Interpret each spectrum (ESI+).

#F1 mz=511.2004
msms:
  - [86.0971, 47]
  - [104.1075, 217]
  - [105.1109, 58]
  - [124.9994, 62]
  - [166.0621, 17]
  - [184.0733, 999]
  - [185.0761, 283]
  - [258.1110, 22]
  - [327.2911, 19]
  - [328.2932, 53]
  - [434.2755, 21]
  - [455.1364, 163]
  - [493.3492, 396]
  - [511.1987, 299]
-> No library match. Formula: undetermined. Mass differences fit C4H8 to 455.1364. Low-mass fragments fit 104.1075 C5H14NO+. Retention 2.1 min.

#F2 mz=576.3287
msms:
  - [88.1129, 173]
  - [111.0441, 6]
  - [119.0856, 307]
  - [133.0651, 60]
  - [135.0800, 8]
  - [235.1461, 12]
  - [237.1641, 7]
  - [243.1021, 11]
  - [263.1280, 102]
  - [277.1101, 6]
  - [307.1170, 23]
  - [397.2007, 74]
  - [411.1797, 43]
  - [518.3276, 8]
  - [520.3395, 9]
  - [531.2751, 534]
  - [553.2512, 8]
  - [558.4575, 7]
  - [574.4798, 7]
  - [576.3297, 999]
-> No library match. Formula: undetermined. Low-mass fragments fit 119.0856 C9H11+, 88.1129 C5H14N+. Retention 2.1 min.

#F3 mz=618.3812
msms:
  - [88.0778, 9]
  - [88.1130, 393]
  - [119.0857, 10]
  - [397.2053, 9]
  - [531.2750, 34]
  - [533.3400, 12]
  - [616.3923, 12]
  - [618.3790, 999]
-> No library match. Ranked ion formulas (unconfirmed): C38H52NO6+ 0.15. Low-mass fragments fit 88.1130 C5H14N+. Retention 2.1 min.

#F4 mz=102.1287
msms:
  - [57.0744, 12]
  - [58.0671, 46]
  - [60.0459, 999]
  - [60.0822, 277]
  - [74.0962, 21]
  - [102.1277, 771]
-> Ion formula probably C6H16N+. Retention 2.1 min.

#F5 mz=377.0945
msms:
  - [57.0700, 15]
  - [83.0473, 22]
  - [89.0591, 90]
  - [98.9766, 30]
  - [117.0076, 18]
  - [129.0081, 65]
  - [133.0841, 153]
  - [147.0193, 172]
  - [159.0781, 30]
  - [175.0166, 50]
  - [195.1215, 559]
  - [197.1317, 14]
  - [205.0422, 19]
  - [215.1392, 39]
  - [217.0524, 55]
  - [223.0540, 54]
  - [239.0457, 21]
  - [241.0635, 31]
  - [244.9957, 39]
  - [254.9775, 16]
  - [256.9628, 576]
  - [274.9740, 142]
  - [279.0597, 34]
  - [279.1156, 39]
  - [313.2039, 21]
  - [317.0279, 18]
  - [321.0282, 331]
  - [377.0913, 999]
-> Likely iron adduct ion: FeC17H23NO5+. Retention 2.1 min.

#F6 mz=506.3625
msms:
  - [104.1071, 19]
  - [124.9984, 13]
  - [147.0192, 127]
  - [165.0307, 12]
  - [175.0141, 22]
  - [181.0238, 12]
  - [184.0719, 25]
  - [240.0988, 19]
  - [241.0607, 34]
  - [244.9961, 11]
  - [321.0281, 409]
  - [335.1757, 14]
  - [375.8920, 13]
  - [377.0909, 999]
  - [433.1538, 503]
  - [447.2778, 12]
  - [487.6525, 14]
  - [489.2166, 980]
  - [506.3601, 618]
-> Ion formula probably C26H53NO6P+. Much of the strong signal is not assigned to this ion. Retention 2.1 min.

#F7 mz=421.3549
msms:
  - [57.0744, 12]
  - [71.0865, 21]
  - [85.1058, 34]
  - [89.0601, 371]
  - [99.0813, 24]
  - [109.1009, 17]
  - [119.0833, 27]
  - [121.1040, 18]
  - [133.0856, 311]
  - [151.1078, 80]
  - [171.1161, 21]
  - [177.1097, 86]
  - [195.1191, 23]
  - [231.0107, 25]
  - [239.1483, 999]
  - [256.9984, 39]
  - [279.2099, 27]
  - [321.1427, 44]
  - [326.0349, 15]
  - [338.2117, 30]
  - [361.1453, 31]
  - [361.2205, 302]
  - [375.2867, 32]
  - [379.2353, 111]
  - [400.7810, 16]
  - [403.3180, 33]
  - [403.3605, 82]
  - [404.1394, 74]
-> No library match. Ranked ion formulas (unconfirmed): C23H49O6+ 0.22. Low-mass fragments fit 89.0601 C4H9O2+. Retention 2.2 min.

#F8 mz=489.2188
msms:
  - [117.0095, 15]
  - [129.0089, 16]
  - [147.0191, 183]
  - [165.0303, 23]
  - [175.0144, 40, "C6H8O4P+"]
  - [241.0609, 37]
  - [254.9814, 11]
  - [321.0281, 456, "C11H15O7P2+"]
  - [375.8866, 11]
  - [377.0915, 999, "C15H23O7P2+"]
  - [433.1535, 435, "C19H31O7P2+ (C4H8 lost)"]
  - [489.2162, 504, "precursor"]
-> Ion formula probably C23H39O7P2+. This ion alone may not settle the call. Retention 2.2 min.

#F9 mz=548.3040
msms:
  - [104.1063, 14]
  - [115.0537, 11]
  - [117.0696, 15]
  - [119.0854, 724, "C9H11+"]
  - [129.0541, 15]
  - [133.0644, 163, "C9H9O+"]
  - [135.0798, 30]
  - [157.0998, 10]
  - [184.0719, 18]
  - [199.1111, 12]
  - [235.1475, 40, "C18H19+"]
  - [237.1633, 17]
  - [243.1014, 28]
  - [253.1582, 10]
  - [261.1107, 12]
  - [263.1275, 226, "C15H19O4+"]
  - [279.1207, 14]
  - [307.1174, 67, "C16H19O6+"]
  - [397.2016, 165, "C24H29O5+"]
  - [411.1800, 92, "C24H27O6+"]
  - [489.2381, 32]
  - [529.5690, 11]
  - [531.2749, 999, "C33H39O6+ (NH3 lost)"]
  - [548.3071, 338]
-> Ion C33H42NO6+, likely [M+NH4]+ of C33H38O6; structure open. Retention 2.2 min.

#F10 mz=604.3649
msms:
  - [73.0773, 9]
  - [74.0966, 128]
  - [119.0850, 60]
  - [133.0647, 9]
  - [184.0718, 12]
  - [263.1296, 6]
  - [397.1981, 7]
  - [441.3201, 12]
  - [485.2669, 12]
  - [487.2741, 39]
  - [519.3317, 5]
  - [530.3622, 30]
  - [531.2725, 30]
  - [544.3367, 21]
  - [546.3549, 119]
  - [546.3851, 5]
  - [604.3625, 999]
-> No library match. Ranked ion formulas (unconfirmed): C37H50NO6+ 0.35; C30H55NO9P+ 0.13. Mass differences fit C2H2O3 to 530.3622. Low-mass fragments fit 119.0850 C9H11+, 74.0966 C4H12N+. Retention 2.2 min.

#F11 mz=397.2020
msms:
  - [69.0346, 12]
  - [83.0502, 15]
  - [107.0853, 28]
  - [111.0438, 19]
  - [113.0600, 11]
  - [115.0547, 18]
  - [117.0684, 18]
  - [119.0853, 999, "C9H11+"]
  - [129.0552, 13]
  - [133.0642, 69, "C9H9O+"]
  - [133.1000, 14]
  - [135.0801, 90, "C9H11O+"]
  - [145.1014, 14]
  - [157.1009, 19]
  - [171.1167, 17]
  - [173.0954, 16]
  - [199.1116, 31]
  - [207.1005, 41, "C12H15O3+"]
  - [217.1217, 13]
  - [247.1343, 19]
  - [263.1278, 135, "C15H19O4+"]
  - [295.1941, 58]
  - [296.1979, 139]
  - [313.2078, 16]
  - [314.2107, 56]
  - [332.2198, 12]
  - [337.2213, 13]
  - [397.2022, 835, "precursor"]
-> The ion is C24H29O5+. Retention 2.2 min.
Chance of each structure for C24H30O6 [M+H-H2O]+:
- Dimethyldibenzylidene sorbitol, Cc1ccc(C2OC3COC(c4ccc(C)c(C)c4)OC3C(C(O)CO)O2)cc1C (21%)
- Cc1ccc(C)c(C2OC3COC(c4cc(C)ccc4C)OC3C(C(O)CO)O2)c1 (4%)
- not listed (75%)

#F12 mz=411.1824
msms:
  - [79.0552, 19]
  - [105.0715, 45]
  - [107.0870, 17]
  - [111.0448, 22]
  - [119.0849, 15]
  - [127.0386, 21]
  - [133.0641, 913, "C9H9O+"]
  - [135.0782, 15]
  - [151.0754, 14]
  - [173.0928, 23]
  - [177.0949, 16]
  - [213.0926, 27]
  - [215.1060, 23]
  - [243.1004, 35]
  - [261.1121, 39, "C15H17O4+"]
  - [277.1076, 71, "C15H17O5+"]
  - [304.6962, 18]
  - [310.1824, 15]
  - [327.0851, 15]
  - [333.1547, 15]
  - [351.2251, 23]
  - [351.2932, 15]
  - [351.3250, 12]
  - [369.1243, 24]
  - [393.2595, 33]
  - [393.3458, 18]
  - [399.3029, 25]
  - [411.1802, 999, "precursor"]
-> Ion formula probably C24H27O6+. Retention 2.2 min.
Chance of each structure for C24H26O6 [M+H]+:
- CCc1ccc(C(=O)OC2COC3C(OC(=O)c4ccc(CC)cc4)COC23)cc1 (5%)
- Cc1cc(C)cc(C(=O)OC2COC3C2OC2OC(c4cc(C)cc(C)c4)OC23)c1 (in silico) (4%)
- Cc1cc(C)cc(C(=O)OC2COC3C(OC(=O)c4cc(C)cc(C)c4)COC23)c1 (in silico) (3%)
- not listed (88%)

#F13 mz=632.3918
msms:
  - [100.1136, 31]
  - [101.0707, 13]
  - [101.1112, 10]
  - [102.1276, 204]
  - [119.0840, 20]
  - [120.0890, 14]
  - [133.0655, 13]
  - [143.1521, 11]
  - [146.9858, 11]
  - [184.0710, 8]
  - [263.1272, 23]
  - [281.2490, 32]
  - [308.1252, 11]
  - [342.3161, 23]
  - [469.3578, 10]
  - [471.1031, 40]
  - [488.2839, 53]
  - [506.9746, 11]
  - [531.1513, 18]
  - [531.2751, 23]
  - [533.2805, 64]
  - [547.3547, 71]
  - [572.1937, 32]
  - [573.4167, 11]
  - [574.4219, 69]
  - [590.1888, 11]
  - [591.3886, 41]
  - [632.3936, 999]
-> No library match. Formula: undetermined. Low-mass fragments fit 102.1276 C6H16N+, 101.0707 C4H9N2O+. Retention 2.2 min.

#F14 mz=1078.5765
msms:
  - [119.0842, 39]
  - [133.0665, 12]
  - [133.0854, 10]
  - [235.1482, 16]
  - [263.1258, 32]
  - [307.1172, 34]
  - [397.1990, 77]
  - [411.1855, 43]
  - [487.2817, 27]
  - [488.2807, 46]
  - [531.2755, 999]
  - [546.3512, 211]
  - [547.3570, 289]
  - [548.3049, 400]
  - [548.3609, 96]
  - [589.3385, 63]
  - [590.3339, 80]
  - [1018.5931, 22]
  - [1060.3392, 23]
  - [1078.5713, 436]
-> Ion formula probably C66H80NO12+. This ion alone may not settle the call. Much of the strong signal is not assigned to this ion. Retention 2.2 min.

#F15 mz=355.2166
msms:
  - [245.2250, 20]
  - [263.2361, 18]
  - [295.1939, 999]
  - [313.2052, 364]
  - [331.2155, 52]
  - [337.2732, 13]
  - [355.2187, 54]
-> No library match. Formula: undetermined. Mass differences fit C2H2O to 313.2052, C2H4O2 to 295.1939. Retention 2.2 min.

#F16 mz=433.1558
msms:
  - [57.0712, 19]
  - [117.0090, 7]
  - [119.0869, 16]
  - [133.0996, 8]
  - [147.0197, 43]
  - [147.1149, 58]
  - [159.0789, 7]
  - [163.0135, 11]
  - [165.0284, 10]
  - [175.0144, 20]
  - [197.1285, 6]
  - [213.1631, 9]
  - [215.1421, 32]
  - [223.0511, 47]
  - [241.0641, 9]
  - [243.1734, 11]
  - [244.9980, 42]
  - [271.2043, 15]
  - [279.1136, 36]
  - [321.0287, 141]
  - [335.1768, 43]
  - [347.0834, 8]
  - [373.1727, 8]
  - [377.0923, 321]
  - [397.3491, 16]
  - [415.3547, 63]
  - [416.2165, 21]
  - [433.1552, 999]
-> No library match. Formula: undetermined. Mass differences fit C4H8 to 377.0923, H3PO4 to 335.1768. Retention 2.2 min.

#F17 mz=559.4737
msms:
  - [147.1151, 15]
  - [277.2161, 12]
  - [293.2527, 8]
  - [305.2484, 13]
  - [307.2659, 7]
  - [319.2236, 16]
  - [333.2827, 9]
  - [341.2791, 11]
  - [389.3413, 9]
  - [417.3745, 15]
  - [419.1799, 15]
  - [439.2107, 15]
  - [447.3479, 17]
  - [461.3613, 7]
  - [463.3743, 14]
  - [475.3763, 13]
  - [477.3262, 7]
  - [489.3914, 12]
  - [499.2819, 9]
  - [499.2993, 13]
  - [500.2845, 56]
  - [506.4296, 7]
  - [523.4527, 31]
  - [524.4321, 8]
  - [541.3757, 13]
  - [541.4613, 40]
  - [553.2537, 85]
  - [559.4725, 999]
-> Ion formula probably C36H63O4+. Retention 2.3 min.

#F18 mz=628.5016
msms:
  - [89.0596, 34, "C4H9O2+"]
  - [133.0853, 101, "C6H13O3+"]
  - [177.1112, 58, "C8H17O4+"]
  - [221.1384, 19, "C10H21O5+"]
  - [265.1654, 10]
  - [309.1915, 6]
  - [327.2003, 14, "C14H31O8+"]
  - [371.2271, 18, "C16H35O9+"]
  - [415.2540, 319, "C18H39O10+"]
  - [487.2835, 12]
  - [546.3545, 29]
  - [611.4738, 29, "C32H67O10+ (NH3 lost)"]
  - [626.4730, 6]
  - [628.5007, 999, "precursor"]
-> Ion C32H70NO10+, likely [M+NH4]+ of C32H66O10; structure open. Retention 2.3 min.
Chance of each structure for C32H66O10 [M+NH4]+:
- CCCCCCCCCCCCCCOCCOCCOCCOCCOCCOCCOCCOCCOCCO (44%)
- CCCCCCCCCCCCC(C)OCCOCCOCCOCCOCCOCCOCCOCCOCCO (in silico) (3%)
- not listed (53%)

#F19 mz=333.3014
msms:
  - [57.0703, 139, "C4H9+"]
  - [89.0590, 610]
  - [107.0695, 42, "C4H11O3+"]
  - [133.0863, 235]
  - [149.0600, 249]
  - [151.0959, 999, "C6H15O4+"]
  - [199.1467, 345]
  - [284.2238, 206]
  - [292.2348, 279]
  - [333.3037, 447]
-> Tentatively 2-[2-(2-tridecoxyethoxy)ethoxy]ethanol, CCCCCCCCCCCCCOCCOCCOCCO or a related isomer (C19H40O4, [M+H]+). Retention 2.3 min.
Chance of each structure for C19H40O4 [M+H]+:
- 2-[2-(2-tridecoxyethoxy)ethoxy]ethanol, CCCCCCCCCCCCCOCCOCCOCCO (64%)
- not listed (36%)

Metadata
Run type: pooled QC
Study: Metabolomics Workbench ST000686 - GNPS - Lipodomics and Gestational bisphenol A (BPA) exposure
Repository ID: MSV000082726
